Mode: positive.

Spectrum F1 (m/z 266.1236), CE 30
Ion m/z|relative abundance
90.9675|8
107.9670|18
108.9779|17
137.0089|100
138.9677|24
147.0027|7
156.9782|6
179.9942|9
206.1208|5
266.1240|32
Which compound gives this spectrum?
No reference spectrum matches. Formula candidates: C11H24NO2S2+ 0.14. The spectrum may be mixed. RT = 7.5 min

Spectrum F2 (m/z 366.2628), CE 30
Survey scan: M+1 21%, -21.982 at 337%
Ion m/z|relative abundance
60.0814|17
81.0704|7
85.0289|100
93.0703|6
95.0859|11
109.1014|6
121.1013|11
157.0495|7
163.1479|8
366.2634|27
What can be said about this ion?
Tentatively the lipid CAR 14:3 (C21H35NO4, [M+H]+). RT = 7.9 min

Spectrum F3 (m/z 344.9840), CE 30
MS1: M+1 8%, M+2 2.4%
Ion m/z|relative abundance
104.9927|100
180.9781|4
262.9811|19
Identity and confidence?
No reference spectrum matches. Formula candidates: C7H7N4NaO9P+ 0.16. RT = 9.0 min

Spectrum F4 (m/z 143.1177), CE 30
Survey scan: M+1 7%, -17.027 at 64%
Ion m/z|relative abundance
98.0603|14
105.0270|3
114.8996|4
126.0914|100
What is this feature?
Likely formula C7H14N2O ([M+H]+, ion C7H15N2O+). RT = 9.1 min.
Ranked candidates for C7H14N2O [M+H]+: 1-(3-aminopropyl)pyrrolidin-2-one, NCCCN1CCCC1=O 0.20; N-(3-aminopropyl)cyclopropanecarboxamide, NCCCNC(=O)C1CC1 0.12; 5-(aminomethyl)-1-ethylpyrrolidin-2-one, CCN1C(=O)CCC1CN 0.03; not listed 0.65

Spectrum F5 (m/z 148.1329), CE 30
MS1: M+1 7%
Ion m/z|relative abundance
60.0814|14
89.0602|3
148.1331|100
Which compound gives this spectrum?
Composition C7H18NO2+; not identified further. Likely class: Organonitrogen compounds. RT = 9.1 min.
Ranked candidates for C7H18NO2 [M]+: 2-(2-hydroxyethoxy)ethyl-trimethylazanium, C[N+](C)(C)CCOCCO 0.14; CC(O)C(O)C[N+](C)(C)C (in silico) 0.08; 2,4-dihydroxybutyl(trimethyl)azanium, C[N+](C)(C)CC(O)CCO 0.05; not listed 0.73

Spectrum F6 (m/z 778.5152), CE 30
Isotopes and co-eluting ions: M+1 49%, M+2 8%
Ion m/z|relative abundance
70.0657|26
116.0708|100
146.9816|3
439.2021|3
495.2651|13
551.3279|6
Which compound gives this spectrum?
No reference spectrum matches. Formula: undetermined. Small ions: 116.0708 C5H10NO2+, 70.0657 C4H8N+. Commonly read as 70.0657 (proline immonium), though other structures fit. RT = 9.8 min

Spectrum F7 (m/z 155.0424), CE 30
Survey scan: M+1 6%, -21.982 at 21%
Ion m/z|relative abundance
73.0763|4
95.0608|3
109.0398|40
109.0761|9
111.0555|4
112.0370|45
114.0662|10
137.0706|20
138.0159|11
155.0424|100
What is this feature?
Fragments: 138.0159 C4H5NNaO3+, 112.0370 C3H7NNaO2+. Likely formula C4H8N2O3 ([M+Na]+, ion C4H8N2NaO3+). RT = 9.8 min

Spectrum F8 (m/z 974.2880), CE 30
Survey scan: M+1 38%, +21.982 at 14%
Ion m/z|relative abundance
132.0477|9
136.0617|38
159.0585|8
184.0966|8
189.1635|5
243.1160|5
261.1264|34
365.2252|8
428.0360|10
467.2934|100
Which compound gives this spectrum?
Likely formula C35H58N7O17P3S ([M+H]+, ion C35H59N7O17P3S+). Likely class: Fatty Acyls. RT = 9.9 min.
Ranked candidates for C35H58N7O17P3S [M+H]+: tetradecadienoyl-CoA, CC=CCC=CCCCCCCCC(=O)SCCNC(=O)CCNC(=O)C(O)C(C)(C)COP(=O)(O)OP(=O)(O)OCC1OC(n2cnc3c(N)ncnc32)C(O)C1OP(=O)(O)O 0.30; not listed 0.70

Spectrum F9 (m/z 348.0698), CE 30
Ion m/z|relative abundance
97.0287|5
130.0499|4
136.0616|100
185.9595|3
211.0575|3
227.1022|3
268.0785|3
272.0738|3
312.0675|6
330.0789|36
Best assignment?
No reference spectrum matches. Formula: undetermined. Small ions: 136.0616 C5H6N5+, 97.0287 C5H5O2+. Commonly read as 136.0616 (protonated adenine), though other structures fit. The spectrum may be mixed. RT = 10.4 min

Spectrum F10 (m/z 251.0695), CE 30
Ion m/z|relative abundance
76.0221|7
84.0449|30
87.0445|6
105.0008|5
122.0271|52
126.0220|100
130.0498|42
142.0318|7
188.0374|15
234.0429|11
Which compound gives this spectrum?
Assigned ions: 130.0498 C5H8NO3+, 126.0220 C2H8NO3S+, 122.0271 C3H8NO2S+, 84.0449 C4H6NO+. [M+H]+ of C8H14N2O5S; best candidate, uncertain: gamma-Glutamylcysteine, NC(CCC(=O)NC(CS)C(=O)O)C(=O)O. Likely class: Carboxylic acids and derivatives. The spectrum may be mixed. RT = 10.5 min.
Ranked candidates for C8H14N2O5S [M+H]+: gamma-Glutamylcysteine, NC(CCC(=O)NC(CS)C(=O)O)C(=O)O 0.58; not listed 0.42

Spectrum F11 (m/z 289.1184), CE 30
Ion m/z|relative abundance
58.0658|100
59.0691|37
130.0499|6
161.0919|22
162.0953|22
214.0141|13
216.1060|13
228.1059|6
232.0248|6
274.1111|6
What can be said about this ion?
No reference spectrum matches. Formula: undetermined. Small ions: 130.0499 C5H8NO3+. The spectrum may be mixed. RT = 10.6 min

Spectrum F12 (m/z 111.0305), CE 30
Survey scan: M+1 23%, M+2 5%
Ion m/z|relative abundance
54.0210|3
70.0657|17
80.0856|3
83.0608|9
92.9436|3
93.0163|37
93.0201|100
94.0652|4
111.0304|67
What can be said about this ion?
Composition C2H8NO2S+; not identified further. The selected precursor is its M+1 isotope peak. RT = 10.6 min

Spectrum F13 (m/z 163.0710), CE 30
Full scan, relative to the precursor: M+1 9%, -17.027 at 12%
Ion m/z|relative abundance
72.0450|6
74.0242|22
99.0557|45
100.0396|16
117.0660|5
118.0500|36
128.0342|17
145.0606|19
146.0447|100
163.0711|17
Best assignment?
Main product ions: 146.0447 C5H8NO4+, 99.0557 C4H7N2O+. [M+H]+ of C5H10N2O4; best candidate, uncertain: 2-amino-4-carbamoyl-4-hydroxybutanoic acid, NC(=O)C(O)CC(N)C(=O)O. Likely class: Carboxylic acids and derivatives. RT = 10.8 min.
Ranked candidates for C5H10N2O4 [M+H]+: 2-amino-4-carbamoyl-4-hydroxybutanoic acid, NC(=O)C(O)CC(N)C(=O)O 0.54; not listed 0.46

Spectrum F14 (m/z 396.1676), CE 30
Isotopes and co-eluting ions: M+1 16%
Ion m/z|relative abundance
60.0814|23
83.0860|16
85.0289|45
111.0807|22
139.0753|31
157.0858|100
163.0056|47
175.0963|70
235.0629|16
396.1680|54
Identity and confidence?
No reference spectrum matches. Formula candidates: C18H27N3O5P+ 0.18. Small ions: 157.0858 C8H13O3+, 111.0807 C7H11O+, 85.0289 C4H5O2+. Commonly read as 85.0289 (the acylcarnitine marker), though other structures fit. RT = 10.8 min

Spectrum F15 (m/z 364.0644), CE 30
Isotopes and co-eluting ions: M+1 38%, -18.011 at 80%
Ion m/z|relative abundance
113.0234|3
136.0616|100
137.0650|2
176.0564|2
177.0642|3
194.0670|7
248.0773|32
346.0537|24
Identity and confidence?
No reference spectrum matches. Formula: undetermined. Precursor loses H2O to 346.0537. Small ions: 136.0616 C5H6N5+. Commonly read as 136.0616 (protonated adenine), though other structures fit. RT = 11.0 min

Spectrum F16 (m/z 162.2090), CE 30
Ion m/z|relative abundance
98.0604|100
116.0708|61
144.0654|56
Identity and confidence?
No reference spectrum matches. Formula: undetermined. The spectrum may be mixed. RT = 11.1 min

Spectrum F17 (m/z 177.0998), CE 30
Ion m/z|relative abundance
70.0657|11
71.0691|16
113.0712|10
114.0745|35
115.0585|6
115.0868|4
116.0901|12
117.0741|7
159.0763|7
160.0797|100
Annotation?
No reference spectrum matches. Formula: undetermined. Small ions: 113.0712 C5H9N2O+, 70.0657 C4H8N+. The spectrum may be mixed. RT = 11.1 min

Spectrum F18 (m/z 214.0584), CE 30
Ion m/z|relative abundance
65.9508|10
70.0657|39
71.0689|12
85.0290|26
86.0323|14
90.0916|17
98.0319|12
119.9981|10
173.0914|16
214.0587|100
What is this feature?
[M+K]+ of C6H13N3O3, probably Citrulline, NC(=O)NCCCC(N)C(=O)O. Likely class: Carboxylic acids and derivatives. This ion alone may not settle the call. RT = 11.1 min

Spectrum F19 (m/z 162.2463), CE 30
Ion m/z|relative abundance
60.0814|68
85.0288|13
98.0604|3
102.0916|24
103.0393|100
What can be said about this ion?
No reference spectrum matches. Formula: undetermined. The spectrum may be mixed. RT = 11.3 min

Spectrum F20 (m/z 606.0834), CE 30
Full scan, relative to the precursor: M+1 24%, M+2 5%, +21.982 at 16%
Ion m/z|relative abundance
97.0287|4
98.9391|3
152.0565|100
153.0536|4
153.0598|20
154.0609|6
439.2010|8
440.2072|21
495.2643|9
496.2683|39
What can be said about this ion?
[M+H]+ of C16H25N5O16P2; probably Guanosine diphosphate mannose, Nc1nc2c(ncn2C2OC(COP(=O)(O)OP(=O)(O)OC3OC(CO)C(O)C(O)C3O)C(O)C2O)c(=O)[nH]1 or a near isomer. Likely class: Purine nucleotides. RT = 11.4 min.
Ranked candidates for C16H25N5O16P2 [M+H]+: Guanosine diphosphate mannose, Nc1nc2c(ncn2C2OC(COP(=O)(O)OP(=O)(O)OC3OC(CO)C(O)C(O)C3O)C(O)C2O)c(=O)[nH]1 0.26; Nc1nc2c(ncn2C2OC(COP(=O)(OC(CO)C(O)C(O)C(O)C=O)OP(=O)(O)O)C(O)C2O)c(=O)[nH]1 0.06; Nc1nc2c(ncn2C2OC(COP(=O)(O)OP(=O)(O)OCC3OC(O)C(O)C(O)C3O)C(O)C2O)c(=O)[nH]1 0.05; not listed 0.63

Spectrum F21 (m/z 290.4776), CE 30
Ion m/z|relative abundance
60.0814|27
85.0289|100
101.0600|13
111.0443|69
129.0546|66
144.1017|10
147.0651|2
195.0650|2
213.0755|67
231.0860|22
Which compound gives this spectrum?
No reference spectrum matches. Formula: undetermined. Small ions: 85.0289 C4H5O2+. Commonly read as 85.0289 (the acylcarnitine marker), though other structures fit. The spectrum may be mixed. RT = 11.5 min

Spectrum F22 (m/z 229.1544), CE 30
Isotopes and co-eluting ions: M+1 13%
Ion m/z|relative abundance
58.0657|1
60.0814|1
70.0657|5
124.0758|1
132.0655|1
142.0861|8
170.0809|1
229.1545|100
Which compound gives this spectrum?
[M]+ of C11H21N2O3; best candidate, uncertain: Tmap, CC(C(=O)N1CCCC1C(=O)[O-])[N+](C)(C)C. Likely class: Carboxylic acids and derivatives. RT = 11.8 min.
Ranked candidates for C11H20N2O3 [M]+: Tmap, CC(C(=O)N1CCCC1C(=O)[O-])[N+](C)(C)C 0.70; not listed 0.30

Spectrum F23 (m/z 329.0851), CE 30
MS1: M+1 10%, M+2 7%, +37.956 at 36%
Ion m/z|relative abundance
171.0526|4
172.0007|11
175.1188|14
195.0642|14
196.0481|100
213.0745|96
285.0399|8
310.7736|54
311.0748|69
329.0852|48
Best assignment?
[M+K]+ of C10H18N4O6, probably Argininosuccinic acid, N=C(NCCCC(N)C(=O)O)NC(CC(=O)O)C(=O)O. Likely class: Carboxylic acids and derivatives. This ion alone may not settle the call. RT = 11.9 min

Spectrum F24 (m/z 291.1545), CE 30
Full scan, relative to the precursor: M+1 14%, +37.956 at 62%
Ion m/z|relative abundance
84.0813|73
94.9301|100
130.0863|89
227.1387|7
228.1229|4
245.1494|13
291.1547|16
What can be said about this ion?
Peaks explained: 245.1494 C11H21N2O4+, 130.0863 C6H12NO2+, 84.0813 C5H10N+. Best ion formula, uncertain: C12H23N2O6+. Likely class: Carboxylic acids and derivatives. RT = 12.1 min

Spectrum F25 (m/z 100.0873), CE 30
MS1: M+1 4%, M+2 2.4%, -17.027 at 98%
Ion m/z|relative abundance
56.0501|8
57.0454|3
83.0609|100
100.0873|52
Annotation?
Likely formula C4H9N3 ([M+H]+, ion C4H10N3+). RT = 12.4 min

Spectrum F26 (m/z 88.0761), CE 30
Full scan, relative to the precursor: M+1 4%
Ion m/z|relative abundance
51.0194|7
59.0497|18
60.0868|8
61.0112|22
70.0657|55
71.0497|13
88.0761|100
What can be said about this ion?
Likely formula C4H9NO ([M+H]+, ion C4H10NO+). RT = 12.5 min.
Ranked candidates for C4H9NO [M+H]+: 3-aminobut-3-en-2-ol, C=C(N)C(C)O 0.12; 1-aminobut-3-en-1-ol, C=CCC(N)O 0.04; 2-methylazetidin-2-ol, CC1(O)CCN1 0.04; not listed 0.80

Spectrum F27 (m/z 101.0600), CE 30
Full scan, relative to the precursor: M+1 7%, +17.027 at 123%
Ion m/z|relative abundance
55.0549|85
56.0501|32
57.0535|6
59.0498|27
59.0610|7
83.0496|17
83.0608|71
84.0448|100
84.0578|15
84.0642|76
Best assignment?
Composition C5H9O2+; not identified further. Possibly formed in the source. RT = 12.8 min

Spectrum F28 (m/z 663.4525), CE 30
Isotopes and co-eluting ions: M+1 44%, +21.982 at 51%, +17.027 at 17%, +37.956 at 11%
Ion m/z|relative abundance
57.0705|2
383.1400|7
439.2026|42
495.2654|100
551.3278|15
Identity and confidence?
[M+H]+ of C42H63O4P; probably Tris(2,4-di-tert-butylphenyl)phosphate, CC(C)(C)c1ccc(OP(=O)(Oc2ccc(C(C)(C)C)cc2C(C)(C)C)Oc2ccc(C(C)(C)C)cc2C(C)(C)C)c(C(C)(C)C)c1 or a near isomer. Likely class: Organic phosphoric acids and derivatives. RT = 14.7 min.
Ranked candidates for C42H63O4P [M+H]+: Tris(2,4-di-tert-butylphenyl)phosphate, CC(C)(C)c1ccc(OP(=O)(Oc2ccc(C(C)(C)C)cc2C(C)(C)C)Oc2ccc(C(C)(C)C)cc2C(C)(C)C)c(C(C)(C)C)c1 0.43; tris(3,5-ditert-butylphenyl) phosphate, CC(C)(C)c1cc(OP(=O)(Oc2cc(C(C)(C)C)cc(C(C)(C)C)c2)Oc2cc(C(C)(C)C)cc(C(C)(C)C)c2)cc(C(C)(C)C)c1 0.03; not listed 0.54

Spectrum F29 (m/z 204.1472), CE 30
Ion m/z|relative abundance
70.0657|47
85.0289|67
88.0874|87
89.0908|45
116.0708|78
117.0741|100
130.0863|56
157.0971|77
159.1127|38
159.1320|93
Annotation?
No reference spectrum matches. Formula: undetermined. Small ions: 157.0971 C7H13N2O2+, 130.0863 C6H12NO2+, 88.0874 C3H10N3+. The spectrum may be mixed. RT = 16.2 min

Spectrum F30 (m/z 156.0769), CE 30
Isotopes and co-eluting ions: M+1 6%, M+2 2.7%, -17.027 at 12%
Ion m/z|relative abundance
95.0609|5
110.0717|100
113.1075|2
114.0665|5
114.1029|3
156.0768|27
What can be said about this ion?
Main product ions: 114.0665 C4H8N3O+, 110.0717 C5H8N3+, 95.0609 C5H7N2+. [M+H]+ of C6H9N3O2, probably histidine, NC(Cc1c[nH]cn1)C(=O)O. Likely class: Carboxylic acids and derivatives. RT = 17.1 min.
Ranked candidates for C6H9N3O2 [M+H]+: histidine, NC(Cc1c[nH]cn1)C(=O)O 0.90; not listed 0.10

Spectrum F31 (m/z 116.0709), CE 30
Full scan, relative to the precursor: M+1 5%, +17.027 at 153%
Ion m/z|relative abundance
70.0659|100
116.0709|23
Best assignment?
[M+H]+ of C5H9NO2: Proline, O=C(O)C1CCCN1. Likely class: Carboxylic acids and derivatives. RT = 17.2 min.
Ranked candidates for C5H9NO2 [M+H]+: Proline, O=C(O)C1CCCN1 0.92; not listed 0.08

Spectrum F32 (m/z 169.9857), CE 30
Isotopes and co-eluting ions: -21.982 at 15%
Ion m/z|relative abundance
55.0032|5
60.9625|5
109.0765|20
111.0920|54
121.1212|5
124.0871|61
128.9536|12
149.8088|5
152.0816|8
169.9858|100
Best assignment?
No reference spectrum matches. Formula: undetermined. RT = 18.7 min

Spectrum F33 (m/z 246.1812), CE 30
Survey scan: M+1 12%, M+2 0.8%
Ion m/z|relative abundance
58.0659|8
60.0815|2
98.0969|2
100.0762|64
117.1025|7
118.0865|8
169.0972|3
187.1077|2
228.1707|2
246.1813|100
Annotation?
Fragments: 100.0762 C5H10NO+, 58.0659 C3H8N+. Likely formula C11H24N3O3 ([M]+, ion C11H24N3O3+). Likely class: Carboxylic acids and derivatives. RT = 18.7 min.
Ranked candidates for C11H24N3O3 [M]+: C[N+](C)(C)CC(=O)NCCCCC(N)C(=O)O 0.22; C[N+](C)(C)CC(=O)NC(CCCCN)C(=O)O (in silico) 0.12; not listed 0.66

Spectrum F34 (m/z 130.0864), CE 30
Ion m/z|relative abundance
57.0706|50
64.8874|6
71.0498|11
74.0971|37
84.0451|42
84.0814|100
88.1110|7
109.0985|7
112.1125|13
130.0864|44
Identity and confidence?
Likely formula C6H11NO2 ([M+H]+, ion C6H12NO2+). The spectrum may be mixed. RT = 19.1 min.
Ranked candidates for C6H11NO2 [M+H]+: Pipecolic acid, O=C(O)C1CCCCN1 0.20; cycloleucine, NC1(C(=O)O)CCCC1 0.04; 2-imino-3-methylpentanoic acid, CCC(C)C(=N)C(=O)O 0.04; N-(2-methylpropyl)-2-oxoacetamide, CC(C)CNC(=O)C=O 0.03; not listed 0.69

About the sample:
Sample origin: Mus musculus
Acquired on: Thermo Q Exactive HF-X Orbitrap
Material: Liver
Extract: acetonitrile/methanol/water 4/4/2
Method: HILIC positive mode
Treatment: fasting 18 h
Genotype: hepatic Pptc7 knockout
Run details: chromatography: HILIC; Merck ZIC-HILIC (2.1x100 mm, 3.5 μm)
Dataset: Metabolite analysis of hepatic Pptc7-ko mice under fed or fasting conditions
